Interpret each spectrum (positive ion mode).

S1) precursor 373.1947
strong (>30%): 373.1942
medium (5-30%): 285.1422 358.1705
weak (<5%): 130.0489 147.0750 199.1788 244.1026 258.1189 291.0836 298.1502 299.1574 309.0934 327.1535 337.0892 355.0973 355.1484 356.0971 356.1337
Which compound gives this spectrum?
Best ion formula, uncertain: C17H29N2O7+. Estimated probability 0.51. tR 2.2 min.
Fragment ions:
- 130.0489: C5H8NO3+
- 147.0750: C5H11N2O3+
- 199.1788: C11H23N2O+
- 285.1422: C13H21N2O5+
- 299.1574: C14H23N2O5+
- 327.1535: C15H23N2O6+
- 358.1705: C16H26N2O7+•
- 373.1942: precursor

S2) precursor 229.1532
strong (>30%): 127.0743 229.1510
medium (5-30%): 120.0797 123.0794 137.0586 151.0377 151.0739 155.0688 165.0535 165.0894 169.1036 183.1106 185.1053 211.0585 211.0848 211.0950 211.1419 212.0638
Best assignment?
Neutral losses: H2O to 211.1419, C2H6O to 183.1106. Low-mass fragments fit 155.0688 C8H11O3+, 127.0743 C7H11O2+, 123.0794 C8H11O+. tR 2.1 min.

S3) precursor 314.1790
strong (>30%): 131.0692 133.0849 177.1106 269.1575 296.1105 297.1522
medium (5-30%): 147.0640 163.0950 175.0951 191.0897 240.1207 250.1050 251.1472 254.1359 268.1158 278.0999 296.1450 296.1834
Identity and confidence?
Neutral losses: NH3 to 297.1522, CH3NO to 269.1575. Ranked ion formulas (unconfirmed): C12H28NO8+, score 0.68. The first would be C12H24O8 as [M+NH4]+. Under C12H28NO8+: peaks explained: 297.1522 C12H25O8+, 269.1575 C11H25O7+, 251.1472 C11H23O6+, 177.1106 C8H17O4+, 163.0950 C7H15O4+, 147.0640 C6H11O4+, 133.0849 C6H13O3+, 131.0692 C6H11O3+. tR 2.4 min.

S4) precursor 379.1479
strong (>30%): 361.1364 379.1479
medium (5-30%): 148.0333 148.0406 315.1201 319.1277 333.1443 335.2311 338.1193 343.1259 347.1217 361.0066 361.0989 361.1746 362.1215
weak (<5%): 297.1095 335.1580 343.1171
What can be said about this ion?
Neutral losses: H2O to 361.1364, CH4O to 347.1217, 2 H2O to 343.1259, C2H4O2 to 319.1277. tR 2.4 min.

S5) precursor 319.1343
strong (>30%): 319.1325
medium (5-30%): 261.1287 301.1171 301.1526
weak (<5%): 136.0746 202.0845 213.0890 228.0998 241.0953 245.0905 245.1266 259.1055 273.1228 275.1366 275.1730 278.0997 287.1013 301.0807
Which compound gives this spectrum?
Likely calcium adduct ion: CaC12H27N2O3S+. Estimated probability 0.62. tR 2.4 min.

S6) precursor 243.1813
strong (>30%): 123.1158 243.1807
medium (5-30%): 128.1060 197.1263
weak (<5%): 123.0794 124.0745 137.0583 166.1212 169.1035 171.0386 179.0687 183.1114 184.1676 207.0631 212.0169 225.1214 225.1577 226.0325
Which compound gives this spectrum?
Low-mass fragments fit 166.1212 C10H16NO+, 128.1060 C7H14NO+, 124.0745 C7H10NO+, 123.1158 C9H15+. tR 2.1 min.

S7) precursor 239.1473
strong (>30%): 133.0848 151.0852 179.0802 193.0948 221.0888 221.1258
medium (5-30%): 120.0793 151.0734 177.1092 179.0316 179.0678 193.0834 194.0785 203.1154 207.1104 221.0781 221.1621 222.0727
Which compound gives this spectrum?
Low-mass fragments fit 151.0852 C8H11N2O+, 133.0848 C6H13O3+. tR 2.1 min.

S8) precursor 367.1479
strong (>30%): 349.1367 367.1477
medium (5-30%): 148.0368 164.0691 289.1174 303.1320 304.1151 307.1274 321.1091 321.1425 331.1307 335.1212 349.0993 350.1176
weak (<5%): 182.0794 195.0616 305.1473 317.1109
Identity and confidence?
Best ion formula, uncertain: C17H23N2O7+. Estimated probability 0.69. tR 2.1 min.
Fragment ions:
- 164.0691: C9H10NO2+
- 182.0794: C9H12NO3+
- 303.1320: C16H19N2O4+
- 304.1151: C16H18NO5+
- 305.1473: C16H21N2O4+
- 307.1274: C15H19N2O5+
- 317.1109: C16H17N2O5+
- 321.1425: C16H21N2O5+
- 335.1212: C16H19N2O6+
- 349.1367: C17H21N2O6+
- 367.1477: precursor

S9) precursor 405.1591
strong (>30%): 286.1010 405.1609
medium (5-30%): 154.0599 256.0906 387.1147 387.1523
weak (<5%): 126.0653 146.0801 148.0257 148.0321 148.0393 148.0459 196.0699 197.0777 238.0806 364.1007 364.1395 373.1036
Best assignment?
Low-mass fragments fit 154.0599 C6H8N3O2+, 146.0801 C6H12NO3+, 126.0653 C5H8N3O+. Ranked ion formulas (unconfirmed): C15H25N4O9+, score 0.50. tR 2.4 min.

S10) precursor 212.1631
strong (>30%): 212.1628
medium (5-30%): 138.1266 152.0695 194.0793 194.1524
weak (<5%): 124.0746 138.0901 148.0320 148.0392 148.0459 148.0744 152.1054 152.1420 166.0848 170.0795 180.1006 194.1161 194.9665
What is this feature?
Best ion formula, uncertain: C12H22NO2+. tR 2.3 min.

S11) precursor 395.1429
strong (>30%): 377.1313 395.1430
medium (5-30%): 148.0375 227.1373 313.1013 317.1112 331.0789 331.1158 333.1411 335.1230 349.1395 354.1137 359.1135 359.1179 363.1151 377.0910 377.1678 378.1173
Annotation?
Best ion formula, uncertain: C18H23N2O8+. This scan alone may not settle the call. Estimated probability 0.85. tR 2.1 min.
Fragment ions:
- 148.0375: C8H6NO2+
- 227.1373: C11H19N2O3+
- 313.1013: C13H17N2O7+
- 317.1112: C16H17N2O5+
- 331.0789: C17H15O7+
- 333.1411: C17H21N2O5+
- 363.1151: C17H19N2O7+
- 377.1313: C18H21N2O7+
- 395.1430: precursor

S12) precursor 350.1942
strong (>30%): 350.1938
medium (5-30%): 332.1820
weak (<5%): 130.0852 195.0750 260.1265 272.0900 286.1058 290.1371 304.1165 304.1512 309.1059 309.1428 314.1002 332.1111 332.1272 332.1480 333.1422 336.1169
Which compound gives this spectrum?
C19H28NO5+; most likely C19H27NO5 as [M+H]+. No structure assigned. tR 2.4 min.

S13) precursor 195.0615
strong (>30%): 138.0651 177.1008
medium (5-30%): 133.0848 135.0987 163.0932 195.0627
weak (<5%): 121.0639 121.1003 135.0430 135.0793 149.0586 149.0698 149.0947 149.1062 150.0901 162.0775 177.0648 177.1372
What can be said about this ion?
Low-mass fragments fit 138.0651 C6H8N3O+. tR 2.1 min.

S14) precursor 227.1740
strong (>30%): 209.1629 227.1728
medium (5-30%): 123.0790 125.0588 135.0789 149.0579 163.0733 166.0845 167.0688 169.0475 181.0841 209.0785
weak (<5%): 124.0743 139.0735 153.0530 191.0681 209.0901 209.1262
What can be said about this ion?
Best ion formula, uncertain: C12H23N2O2+. Estimated probability 0.85. tR 2.3 min.
Fragment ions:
- 123.0790: C8H11O+
- 124.0743: C7H10NO+
- 125.0588: C7H9O2+
- 135.0789: C9H11O+
- 139.0735: C8H11O2+
- 209.1629: C12H21N2O+
- 227.1728: precursor

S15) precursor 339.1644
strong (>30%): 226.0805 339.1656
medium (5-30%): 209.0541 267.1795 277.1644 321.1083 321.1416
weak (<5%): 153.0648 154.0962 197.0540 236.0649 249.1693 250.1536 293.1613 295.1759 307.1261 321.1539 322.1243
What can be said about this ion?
Best ion formula, uncertain: C15H23N4O5+. Estimated probability 0.81. tR 2.1 min.
Fragment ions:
- 153.0648: C7H9N2O2+
- 154.0962: C7H12N3O+
- 197.0540: C8H9N2O4+
- 209.0541: C9H9N2O4+
- 226.0805: C9H12N3O4+
- 236.0649: C10H10N3O4+
- 249.1693: C13H21N4O+
- 250.1536: C13H20N3O2+
- 267.1795: C13H23N4O2+
- 277.1644: C14H21N4O2+
- 321.1539: C15H21N4O4+
- 339.1656: precursor

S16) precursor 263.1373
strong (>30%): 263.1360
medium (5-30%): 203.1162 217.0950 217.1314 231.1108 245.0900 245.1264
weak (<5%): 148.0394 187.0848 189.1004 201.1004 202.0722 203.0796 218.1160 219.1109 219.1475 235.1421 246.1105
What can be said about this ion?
Composition C14H19N2O3+; not identified further. Estimated probability 0.99. tR 2.1 min.
Fragment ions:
- 187.0848: C11H11N2O+
- 189.1004: C11H13N2O+
- 201.1004: C12H13N2O+
- 203.0796: C11H11N2O2+
- 203.1162: C12H15N2O+
- 217.0950: C12H13N2O2+
- 217.1314: C13H17N2O+
- 218.1160: C13H16NO2+
- 219.1109: C12H15N2O2+
- 219.1475: C13H19N2O+
- 231.1108: C13H15N2O2+
- 235.1421: C13H19N2O2+
- 245.1264: C14H17N2O2+
- 246.1105: C14H16NO3+
- 263.1360: precursor

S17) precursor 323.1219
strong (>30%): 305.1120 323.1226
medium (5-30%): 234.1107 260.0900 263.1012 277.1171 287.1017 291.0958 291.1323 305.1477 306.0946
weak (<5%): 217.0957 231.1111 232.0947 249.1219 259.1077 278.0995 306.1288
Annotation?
Composition C15H19N2O6+; not identified further. Estimated probability 0.99. tR 2.4 min.
Fragment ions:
- 217.0957: C12H13N2O2+
- 231.1111: C13H15N2O2+
- 232.0947: C13H14NO3+
- 234.1107: C13H16NO3+
- 249.1219: C13H17N2O3+
- 260.0900: C14H14NO4+
- 263.1012: C13H15N2O4+
- 277.1171: C14H17N2O4+
- 278.0995: C14H16NO5+
- 291.0958: C14H15N2O5+
- 306.0946: C15H16NO6+
- 323.1226: precursor

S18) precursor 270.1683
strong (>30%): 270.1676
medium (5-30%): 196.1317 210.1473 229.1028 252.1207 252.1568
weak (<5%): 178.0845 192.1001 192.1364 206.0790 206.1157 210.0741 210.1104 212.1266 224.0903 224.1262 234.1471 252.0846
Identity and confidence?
Best ion formula, uncertain: C14H24NO4+. tR 2.2 min.

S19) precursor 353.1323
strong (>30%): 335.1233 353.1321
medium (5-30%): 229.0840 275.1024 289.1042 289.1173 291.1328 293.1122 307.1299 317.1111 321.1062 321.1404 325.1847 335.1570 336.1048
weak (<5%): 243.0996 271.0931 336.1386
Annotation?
Best ion formula, uncertain: C16H21N2O7+. This scan alone may not settle the call. tR 2.4 min.

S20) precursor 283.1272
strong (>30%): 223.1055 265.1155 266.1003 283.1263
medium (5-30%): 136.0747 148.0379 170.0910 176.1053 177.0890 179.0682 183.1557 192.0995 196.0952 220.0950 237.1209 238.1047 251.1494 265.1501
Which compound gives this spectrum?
C13H19N2O5+; most likely C13H18N2O5 as [M+H]+. No structure assigned. Class: Carboxylic acids and derivatives. Estimated probability 0.87. tR 2.2 min.
Structure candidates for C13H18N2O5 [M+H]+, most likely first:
- COC(=O)C(Cc1ccc(O)cc1)NC(=O)C(N)CO (in silico) 0.06
- seryl-O-methyl-tyrosine, COc1ccc(CC(NC(=O)C(N)CO)C(=O)O)cc1 0.05
- something else 0.89
Fragment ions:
- 136.0747: C8H10NO+
- 148.0379: C8H6NO2+
- 176.1053: C11H14NO+
- 177.0890: C11H13O2+
- 179.0682: C10H11O3+
- 192.0995: C11H14NO2+
- 196.0952: C10H14NO3+
- 220.0950: C12H14NO3+
- 223.1055: C11H15N2O3+
- 237.1209: C12H17N2O3+
- 238.1047: C12H16NO4+
- 265.1155: C13H17N2O4+
- 266.1003: C13H16NO5+
- 283.1263: precursor

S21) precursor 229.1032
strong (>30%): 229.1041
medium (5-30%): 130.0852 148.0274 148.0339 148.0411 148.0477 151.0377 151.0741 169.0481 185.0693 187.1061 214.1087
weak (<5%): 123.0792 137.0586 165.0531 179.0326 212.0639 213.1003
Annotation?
Best ion formula, uncertain: C9H18NaO5+. The call may need more than this one scan. tR 2.2 min.

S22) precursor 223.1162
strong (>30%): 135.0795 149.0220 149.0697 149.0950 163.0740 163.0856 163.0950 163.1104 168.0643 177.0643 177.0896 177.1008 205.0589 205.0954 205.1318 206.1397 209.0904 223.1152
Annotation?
Neutral losses: C2H4O2 to 163.0950. Low-mass fragments fit 163.0950 C7H15O4+. tR 2.3 min.

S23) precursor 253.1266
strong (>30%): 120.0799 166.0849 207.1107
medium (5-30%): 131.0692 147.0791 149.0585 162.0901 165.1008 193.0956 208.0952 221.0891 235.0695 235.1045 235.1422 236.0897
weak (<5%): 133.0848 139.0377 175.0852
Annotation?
Low-mass fragments fit 166.0849 C9H12NO2+, 165.1008 C9H13N2O+, 131.0692 C6H11O3+. tR 2.1 min.

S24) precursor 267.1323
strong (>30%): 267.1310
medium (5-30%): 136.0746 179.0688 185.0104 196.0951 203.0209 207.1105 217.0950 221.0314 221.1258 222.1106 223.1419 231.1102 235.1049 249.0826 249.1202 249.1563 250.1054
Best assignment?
C13H19N2O4+; most likely C13H18N2O4 as [M+H]+. No structure assigned. Estimated probability 0.83. tR 2.3 min.
Fragment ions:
- 136.0746: C8H10NO+
- 179.0688: C10H11O3+
- 196.0951: C10H14NO3+
- 207.1105: C11H15N2O2+
- 217.0950: C12H13N2O2+
- 221.1258: C12H17N2O2+
- 222.1106: C12H16NO3+
- 223.1419: C12H19N2O2+
- 231.1102: C13H15N2O2+
- 250.1054: C13H16NO4+
- 267.1310: precursor

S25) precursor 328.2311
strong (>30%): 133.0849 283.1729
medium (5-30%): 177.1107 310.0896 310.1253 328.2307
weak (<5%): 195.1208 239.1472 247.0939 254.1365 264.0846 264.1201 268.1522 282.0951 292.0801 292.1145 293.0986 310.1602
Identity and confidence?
C14H34NO7+; most likely C14H30O7 as [M+NH4]+. No structure assigned. This scan alone may not settle the call. Estimated probability 0.77. tR 2.3 min.
Structure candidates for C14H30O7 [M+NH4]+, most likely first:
- CCOCCOCCOCCOCCOCCOCCO 0.07
- CCC(O)COCCOCCOCCOCCOCCO 0.03
- something else 0.90
Fragment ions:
- 133.0849: C6H13O3+
- 177.1107: C8H17O4+
- 195.1208: C8H19O5+
- 239.1472: C10H23O6+
- 283.1729: C12H27O7+
- 328.2307: precursor

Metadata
Listed for the study as a whole: Synechococcus, environmental samples
Instrument: Orbitrap Fusion
Preparation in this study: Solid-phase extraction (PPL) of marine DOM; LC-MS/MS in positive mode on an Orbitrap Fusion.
Study design: Interlaboratory comparison of LC-MS analysis of marine dissolved organic matter and algal extracts. Samples include an algal extract, a marine DOM sample and dilutions of the algal extract in the marine DOM matrix, measured in positive mode.
Material: marine DOM (PPL extract)
Method: positive mode MS2, Orbitrap Fusion
Title: DOM Interlab-LCMS 2021 - lab20
Keywords: DOM, Inter-Lab study
Repository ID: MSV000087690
